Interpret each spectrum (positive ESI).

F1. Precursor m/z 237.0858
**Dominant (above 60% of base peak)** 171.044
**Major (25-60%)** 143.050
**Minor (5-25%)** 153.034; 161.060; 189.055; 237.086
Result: Reads as calcium adduct ion (CaC11H19NS+). (p = 0.50). RT = 48 s

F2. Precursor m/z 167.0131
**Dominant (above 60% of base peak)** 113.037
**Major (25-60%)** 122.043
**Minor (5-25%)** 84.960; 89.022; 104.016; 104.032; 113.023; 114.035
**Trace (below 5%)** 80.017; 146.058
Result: Likely inorganic or metal-containing ion. A better scan would help confirm this. (p = 0.78). RT = 43 s

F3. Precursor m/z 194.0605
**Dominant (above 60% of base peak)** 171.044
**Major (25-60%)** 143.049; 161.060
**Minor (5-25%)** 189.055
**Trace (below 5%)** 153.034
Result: Reads as calcium adduct ion (CaC7H12N3O+). (p = 0.75). RT = 47 s

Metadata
Source given for the study: environmental samples
Mass spectrometer: Q Exactive
Material: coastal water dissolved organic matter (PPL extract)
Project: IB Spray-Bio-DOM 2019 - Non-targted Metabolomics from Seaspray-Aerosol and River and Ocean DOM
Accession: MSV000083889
